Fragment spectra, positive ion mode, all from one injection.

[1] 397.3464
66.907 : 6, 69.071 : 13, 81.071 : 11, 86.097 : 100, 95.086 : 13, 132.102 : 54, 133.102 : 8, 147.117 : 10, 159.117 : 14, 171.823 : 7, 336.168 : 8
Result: Low-mass fragments fit 159.117 C12H15+, 147.117 C11H15+, 133.102 C10H13+, 132.102 C6H14NO2+, 86.097 C5H12N+. Formula: undetermined. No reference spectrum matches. It comes off at 7.0 min.

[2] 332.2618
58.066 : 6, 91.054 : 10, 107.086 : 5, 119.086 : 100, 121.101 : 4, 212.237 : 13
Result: Ion C18H38NO2S+, likely [M+H]+ of C18H37NO2S; structure open. This scan alone may not settle the call. It comes off at 6.7 min.
Peaks: 58.066 C3H8N+; 91.054 C7H7+; 107.086 C8H11+; 119.086 C9H11+; 121.101 C9H13+; 212.237 C14H30N+

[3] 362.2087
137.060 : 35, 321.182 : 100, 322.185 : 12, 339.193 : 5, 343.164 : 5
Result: Tentative formulas, best first: C17H33NO5P+ (55% of fragment height). If right, neutral C17H32NO5P, [M+H]+. Assuming C17H33NO5P+: fragments: 321.182 C15H30O5P+, 137.060 C8H9O2+. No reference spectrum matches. It comes off at 5.9 min.

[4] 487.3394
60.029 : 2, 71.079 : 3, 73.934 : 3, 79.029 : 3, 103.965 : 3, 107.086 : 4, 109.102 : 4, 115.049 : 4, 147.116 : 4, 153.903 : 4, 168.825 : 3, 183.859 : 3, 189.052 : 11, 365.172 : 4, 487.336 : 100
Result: Low-mass fragments fit 107.086 C8H11+, 79.029 C4H3N2+. Formula: undetermined. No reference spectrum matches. It comes off at 6.3 min.

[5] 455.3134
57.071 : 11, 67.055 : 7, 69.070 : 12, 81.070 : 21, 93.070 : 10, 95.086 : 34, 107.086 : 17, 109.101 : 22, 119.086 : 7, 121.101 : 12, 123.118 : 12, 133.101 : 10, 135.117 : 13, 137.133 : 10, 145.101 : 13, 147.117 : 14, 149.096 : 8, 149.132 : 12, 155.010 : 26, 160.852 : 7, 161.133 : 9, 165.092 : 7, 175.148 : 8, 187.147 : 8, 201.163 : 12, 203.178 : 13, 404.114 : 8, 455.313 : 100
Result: Tentative composition C27H44NaO4+. It comes off at 6.1 min.
Peaks: 57.071 C4H9+; 67.055 C5H7+; 69.070 C5H9+; 81.070 C6H9+; 93.070 C7H9+; 95.086 C7H11+; 107.086 C8H11+; 109.101 C8H13+; 119.086 C9H11+; 121.101 C9H13+; 123.118 C9H15+; 133.101 C10H13+; 135.117 C10H15+; 137.133 C10H17+; 145.101 C11H13+; 147.117 C11H15+; 149.096 C10H13O+; 149.132 C11H17+; 161.133 C12H17+; 165.092 C10H13O2+; 175.148 C13H19+; 201.163 C15H21+; 455.313 C27H44NaO4+ precursor
Ranked candidates for C27H44O4 [M+Na]+: Calcitetrol, C=C1C(=CC=C2CCCC3(C)C2CCC3C(C)CCC(O)C(C)(C)O)CC(O)CC1O, p=47%; something else, p=53%

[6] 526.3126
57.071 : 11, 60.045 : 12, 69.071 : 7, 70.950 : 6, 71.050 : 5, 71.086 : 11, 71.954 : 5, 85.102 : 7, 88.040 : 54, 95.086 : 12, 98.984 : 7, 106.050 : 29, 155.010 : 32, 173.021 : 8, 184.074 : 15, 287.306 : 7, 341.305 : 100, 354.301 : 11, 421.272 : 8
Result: A weak lead: LPS 18:0, C24H48NO9P, [M+H]+. This scan alone may not settle the call. It comes off at 6.8 min.
Peaks: 57.071 C4H9+; 60.045 C2H6NO+; 69.071 C5H9+; 71.050 C4H7O+; 71.086 C5H11+; 85.102 C6H13+; 88.040 C3H6NO2+; 95.086 C7H11+; 98.984 H4O4P+; 106.050 C3H8NO3+; 155.010 C3H8O5P+; 173.021 C3H10O6P+; 184.074 C5H15NO4P+; 341.305 C21H41O3+; 354.301 C21H40NO3+; 421.272 C21H42O6P+

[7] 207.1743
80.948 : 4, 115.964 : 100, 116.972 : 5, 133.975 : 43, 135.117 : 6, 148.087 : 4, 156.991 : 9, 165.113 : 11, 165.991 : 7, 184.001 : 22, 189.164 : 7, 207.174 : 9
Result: Tentative composition C14H23O+. This spectrum alone may not be enough to confirm it. Some main peaks are unassigned, so the spectrum may be mixed. It comes off at 8.4 min.

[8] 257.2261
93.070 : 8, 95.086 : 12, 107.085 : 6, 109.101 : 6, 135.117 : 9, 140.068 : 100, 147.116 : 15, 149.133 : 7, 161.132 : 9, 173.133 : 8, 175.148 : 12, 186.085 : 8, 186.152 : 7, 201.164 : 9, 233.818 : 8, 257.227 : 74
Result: Tentative composition C19H29+. Possibly formed in the source. It comes off at 7.8 min.

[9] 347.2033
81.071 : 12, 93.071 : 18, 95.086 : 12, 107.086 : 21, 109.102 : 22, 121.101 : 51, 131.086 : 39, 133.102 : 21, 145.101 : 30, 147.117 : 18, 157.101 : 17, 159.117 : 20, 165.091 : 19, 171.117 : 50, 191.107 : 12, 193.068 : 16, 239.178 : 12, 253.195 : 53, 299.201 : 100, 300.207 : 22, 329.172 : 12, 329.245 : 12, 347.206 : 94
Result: Mass differences fit CH4S to 299.201. Tentative formulas, best first: C21H31O2S+ (71% of fragment height). Assuming C21H31O2S+: assigned ions: 299.201 C20H27O2+, 253.195 C19H25+, 193.068 C11H13OS+, 191.107 C12H15O2+, 171.117 C13H15+, 165.091 C10H13O2+, 159.117 C12H15+, 157.101 C12H13+, 147.117 C11H15+, 145.101 C11H13+, 133.102 C10H13+, 131.086 C10H11+, 121.101 C9H13+, 109.102 C8H13+, 107.086 C8H11+, 95.086 C7H11+, 93.071 C7H9+, 81.071 C6H9+. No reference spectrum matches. It comes off at 5.9 min.

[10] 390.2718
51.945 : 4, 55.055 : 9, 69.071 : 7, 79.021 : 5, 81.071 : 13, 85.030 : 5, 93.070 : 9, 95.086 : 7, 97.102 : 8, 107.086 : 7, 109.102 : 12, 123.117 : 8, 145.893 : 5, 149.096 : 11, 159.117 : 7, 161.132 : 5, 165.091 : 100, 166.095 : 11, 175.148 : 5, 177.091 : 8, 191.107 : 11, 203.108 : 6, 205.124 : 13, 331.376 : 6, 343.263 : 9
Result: Low-mass fragments fit 161.132 C12H17+, 159.117 C12H15+, 149.096 C10H13O+, 123.117 C9H15+, 109.102 C8H13+, 107.086 C8H11+, 97.102 C7H13+, 95.086 C7H11+, 93.070 C7H9+. Formula: undetermined. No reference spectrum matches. It comes off at 6.4 min.

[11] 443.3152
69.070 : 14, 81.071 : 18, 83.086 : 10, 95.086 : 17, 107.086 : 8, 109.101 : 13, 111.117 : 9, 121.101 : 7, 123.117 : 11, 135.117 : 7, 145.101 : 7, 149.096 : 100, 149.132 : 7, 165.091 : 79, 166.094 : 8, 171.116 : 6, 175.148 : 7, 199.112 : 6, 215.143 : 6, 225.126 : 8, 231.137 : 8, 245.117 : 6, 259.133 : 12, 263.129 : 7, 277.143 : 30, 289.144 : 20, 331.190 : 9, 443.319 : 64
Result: Tentative formulas, best first: C28H43O4+ (73% of fragment height). Assuming C28H43O4+: peaks explained: 331.190 C20H27O4+, 289.144 C17H21O4+, 263.129 C15H19O4+, 259.133 C16H19O3+, 245.117 C15H17O3+, 215.143 C15H19O+, 199.112 C14H15O+, 175.148 C13H19+, 171.116 C13H15+, 165.091 C10H13O2+, 149.132 C11H17+, 149.096 C10H13O+, 145.101 C11H13+, 135.117 C10H15+, 123.117 C9H15+, 121.101 C9H13+, 111.117 C8H15+, 109.101 C8H13+, 107.086 C8H11+, 95.086 C7H11+, 83.086 C6H11+, 81.071 C6H9+, 69.070 C5H9+. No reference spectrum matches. It comes off at 6.7 min.

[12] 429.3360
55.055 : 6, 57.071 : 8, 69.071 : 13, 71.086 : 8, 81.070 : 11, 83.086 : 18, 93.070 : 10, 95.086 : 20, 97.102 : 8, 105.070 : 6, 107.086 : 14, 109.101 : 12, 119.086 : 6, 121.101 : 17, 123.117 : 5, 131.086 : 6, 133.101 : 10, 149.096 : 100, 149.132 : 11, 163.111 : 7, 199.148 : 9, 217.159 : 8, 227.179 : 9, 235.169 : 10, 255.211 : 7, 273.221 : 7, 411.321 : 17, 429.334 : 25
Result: Ion C28H45O3+, likely [M+H]+ of C28H44O3; structure open. It comes off at 6.9 min.
Peaks: 55.055 C4H7+; 57.071 C4H9+; 69.071 C5H9+; 71.086 C5H11+; 81.070 C6H9+; 83.086 C6H11+; 93.070 C7H9+; 95.086 C7H11+; 97.102 C7H13+; 105.070 C8H9+; 107.086 C8H11+; 109.101 C8H13+; 119.086 C9H11+; 121.101 C9H13+; 123.117 C9H15+; 131.086 C10H11+; 133.101 C10H13+; 149.096 C10H13O+; 149.132 C11H17+; 163.111 C11H15O+; 199.148 C15H19+; 217.159 C15H21O+; 227.179 C17H23+; 235.169 C15H23O2+; 255.211 C19H27+; 429.334 C28H45O3+ precursor
Ranked candidates for C28H44O3 [M+H]+: Ergosterol peroxide, CC(C)C(C)C=CC(C)C1CCC2C1(C)CCC1C23C=CC2(CC(O)CCC12C)OO3, p=20%; something else, p=80%

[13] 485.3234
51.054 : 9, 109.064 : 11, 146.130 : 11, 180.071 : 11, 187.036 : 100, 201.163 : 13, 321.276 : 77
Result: Tentative composition C28H46NaO5+. Another ion of the same compound would help confirm this. It comes off at 7.2 min.
Peaks: 109.064 C7H9O+; 187.036 C9H8NaO3+; 201.163 C15H21+; 321.276 C19H38NaO2+

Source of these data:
Organism or sample type: Rattus norvegicus
Acquired on: Q Exactive
Study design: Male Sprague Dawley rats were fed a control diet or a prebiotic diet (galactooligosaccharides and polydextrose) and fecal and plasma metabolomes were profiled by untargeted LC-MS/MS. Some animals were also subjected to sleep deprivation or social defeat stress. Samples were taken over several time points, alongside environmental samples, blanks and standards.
Run details: material: feces; method: C18 reverse phase, positive mode, Q Exactive; treatment: control diet; time: time point 2; latitude and longitude as deposited: 42.06 N, 87.67 W; extract: methanol-water methanol-water (1:1); strain: Sprague Dawley
Project: ONR Primary - Stool and Plasma
